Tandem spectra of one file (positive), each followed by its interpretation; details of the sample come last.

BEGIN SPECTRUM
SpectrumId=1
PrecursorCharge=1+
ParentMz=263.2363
#1 263.2373,100% precursor
#2 121.1010,82% C9H13+
#3 95.0854,70% C7H11+
#4 81.0699,70% C6H9+
#5 135.1167,52% C10H15+
#6 245.2253,45% C18H29+ (H2O lost)
#7 93.0696,43% C7H9+
#8 107.0852,39% C8H11+
#9 67.0544,38% C5H7+
#10 109.1011,38% C8H13+
#11 79.0545,26% C6H7+
#12 149.1331,25% C11H17+
#13 147.1171,24% C11H15+
#14 133.1016,24% C10H13+
#15 119.0856,23% C9H11+
#16 57.0705,19% C4H9+
#17 69.0702,18% C5H9+
#18 123.1171,10% C9H15+
#19 91.0544,10% C7H7+
#20 105.0705,10% C8H9+
#21 175.1486,9% C13H19+ (C5H12O lost)
#22 145.1012,9%
#23 161.1328,9% C12H17+
#24 99.0809,7% C6H11O+
#25 83.0858,7% C6H11+
#26 163.1479,7% C12H19+
#27 217.1596,6%
#28 245.1547,6%
END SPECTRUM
Composition C18H31O+; not identified further. Class: Fatty Acyls. Retention 364 s.

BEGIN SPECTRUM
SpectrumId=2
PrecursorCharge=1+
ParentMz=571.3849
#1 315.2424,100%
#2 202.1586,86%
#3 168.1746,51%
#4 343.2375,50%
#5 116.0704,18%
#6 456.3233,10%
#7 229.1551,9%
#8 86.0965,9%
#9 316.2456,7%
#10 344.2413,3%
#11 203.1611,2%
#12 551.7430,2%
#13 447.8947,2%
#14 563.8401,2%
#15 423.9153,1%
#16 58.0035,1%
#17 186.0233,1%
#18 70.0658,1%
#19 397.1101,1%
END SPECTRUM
Fragments with one fitting formula: 168.1746 C11H22N+, 116.0704 C5H10NO2+, 86.0965 C5H12N+. Formula candidates: C32H51N4O5+ 0.13. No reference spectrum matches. Retention 365 s.

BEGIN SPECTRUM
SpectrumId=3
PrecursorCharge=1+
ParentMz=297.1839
#1 297.1858,100% precursor
#2 81.0699,74% C6H9+
#3 95.0854,62% C7H11+
#4 69.0701,42% C5H9+
#5 121.1012,41% C9H13+
#6 279.2320,40%
#7 232.9283,36%
#8 135.1169,35% C10H15+
#9 67.0546,30% C5H7+
#10 93.0700,29% C7H9+
#11 57.0703,27% C4H9+
#12 109.1012,26% C8H13+
#13 107.0856,26% C8H11+
#14 241.1219,23% C16H17O2+ (C4H8 lost)
#15 159.0805,14% C11H11O+
#16 123.1169,14% C9H15+
#17 97.1011,13% C7H13+
#18 71.0856,13% C5H11+
#19 250.9383,13%
#20 83.0855,12% C6H11+
#21 147.1164,11% C11H15+
#22 97.0646,11% C6H9O+
#23 145.1014,11% C11H13+
#24 133.1012,10% C10H13+
#25 137.0960,10% C9H13O+
#26 139.1114,9% C9H15O+
#27 163.1487,9% C12H19+
#28 149.1326,9% C11H17+
END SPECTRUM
Best ion formula, uncertain: C20H25O2+. This scan alone may not settle the call. Retention 364 s.
Candidates for C20H26O3 [M+H-H2O]+, with the chance of each: 4-Oxoretinoic acid, CC(C=CC1=C(C)C(=O)CCC1(C)C)=CC=CC(C)=CC(=O)O 29%; something else 71%

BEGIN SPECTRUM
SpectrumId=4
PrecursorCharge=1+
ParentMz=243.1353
#1 243.1358,100% precursor
#2 197.1326,21%
#3 161.1320,21% C12H17+ (C2H3NaO2 lost)
#4 121.1010,20% C9H13+
#5 187.1472,18%
#6 157.1007,11% C12H13+ (C2H7NaO2 lost)
#7 147.1167,11% C11H15+ (C3H5NaO2 lost)
#8 145.1012,11% C11H13+ (C3H7NaO2 lost)
#9 131.0857,10% C10H11+
#10 109.1011,10% C8H13+
#11 95.0852,9% C7H11+
#12 159.1162,9% C12H15+ (C2H5NaO2 lost)
#13 81.0699,9% C6H9+
#14 173.1320,7% C13H17+ (CH3NaO2 lost)
#15 107.0854,7% C8H11+
#16 93.0699,6% C7H9+
#17 98.9843,6%
#18 110.9606,5%
#19 105.0700,5% C8H9+
END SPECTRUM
Best ion formula, uncertain: C14H20NaO2+. Retention 368 s.

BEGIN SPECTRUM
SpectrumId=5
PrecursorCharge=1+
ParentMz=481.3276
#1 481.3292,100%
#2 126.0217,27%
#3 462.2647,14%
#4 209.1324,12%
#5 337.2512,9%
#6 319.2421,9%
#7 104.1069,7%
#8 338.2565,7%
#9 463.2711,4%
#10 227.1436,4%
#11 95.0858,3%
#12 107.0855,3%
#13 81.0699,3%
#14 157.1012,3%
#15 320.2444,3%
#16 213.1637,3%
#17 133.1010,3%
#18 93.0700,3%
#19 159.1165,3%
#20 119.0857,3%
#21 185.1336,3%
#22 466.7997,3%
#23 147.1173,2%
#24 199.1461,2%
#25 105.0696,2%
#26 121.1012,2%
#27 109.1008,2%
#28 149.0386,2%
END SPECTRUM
Best ion formula, uncertain: C29H46NaO4+. Another ion of the same compound would help confirm this. Retention 364 s.

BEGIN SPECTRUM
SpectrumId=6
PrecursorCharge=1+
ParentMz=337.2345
#1 337.2350,100% precursor
#2 81.0700,36% C6H9+
#3 69.0701,25% C5H9+
#4 95.0854,24% C7H11+
#5 67.0544,23% C5H7+
#6 55.0546,16% C4H7+
#7 83.0855,15% C6H11+
#8 209.1320,9%
#9 109.1011,8% C8H13+
#10 319.2411,8%
#11 93.0697,7% C7H9+
#12 107.0855,6% C8H11+
#13 57.0339,6% C3H5O+
#14 145.1012,5% C11H13+
#15 97.1010,5% C7H13+
#16 111.1167,5% C8H15+
#17 79.0544,5% C6H7+
#18 105.0699,5% C8H9+
#19 133.1016,4% C10H13+
#20 91.0537,4% C7H7+
#21 247.0130,4%
#22 119.0855,4% C9H11+
#23 298.3001,4%
END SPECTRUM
Best ion formula, uncertain: C18H34NaO4+. Retention 365 s.

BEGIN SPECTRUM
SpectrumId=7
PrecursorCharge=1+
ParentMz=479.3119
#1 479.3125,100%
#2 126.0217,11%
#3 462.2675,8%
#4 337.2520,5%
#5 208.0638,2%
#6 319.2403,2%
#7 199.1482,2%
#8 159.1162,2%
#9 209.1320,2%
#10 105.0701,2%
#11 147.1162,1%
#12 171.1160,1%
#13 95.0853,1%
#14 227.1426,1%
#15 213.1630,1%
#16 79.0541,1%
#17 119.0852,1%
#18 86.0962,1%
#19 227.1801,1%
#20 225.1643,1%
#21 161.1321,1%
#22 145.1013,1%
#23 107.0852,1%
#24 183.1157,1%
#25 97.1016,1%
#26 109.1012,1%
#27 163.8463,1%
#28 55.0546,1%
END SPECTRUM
Best ion formula, uncertain: C24H48O7P+. Another ion of the same compound would help confirm this. Retention 366 s.

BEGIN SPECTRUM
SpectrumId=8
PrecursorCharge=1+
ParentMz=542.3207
#1 104.1068,100% C5H14NO+
#2 483.2473,31% C23H41NaO7P+ (C3H9N lost)
#3 86.0964,19% C5H12N+
#4 146.9816,17% C2H5NaO4P+
#5 542.3188,5% precursor
#6 337.2725,4%
#7 484.2492,4%
#8 95.0854,2%
#9 81.0697,2%
#10 105.1102,2%
#11 439.2247,1%
#12 69.0700,1%
#13 60.0811,1%
#14 67.0546,1%
END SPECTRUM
Ion C26H50NNaO7P+, likely [M+Na]+ of C26H50NO7P; structure open. Class: Glycerophospholipids. Retention 363 s.

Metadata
Organism: Mus musculus
Mass spectrometer: Q Exactive
Study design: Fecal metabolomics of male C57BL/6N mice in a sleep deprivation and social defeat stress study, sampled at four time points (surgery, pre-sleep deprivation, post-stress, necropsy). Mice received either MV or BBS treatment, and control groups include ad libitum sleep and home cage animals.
Time: post stress
Sleep: sleep deprivation
Material: stool
Latitude and longitude as deposited: 42.06 N, 87.67 W
Method: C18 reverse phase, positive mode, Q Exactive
Treatment: MV
Extract: methanol-water (1:1)
Strain: C57BL/6N
Title: ONR Primary - Stool
Tags: sleep, GNPS, ONR, Stool, Metabolomics
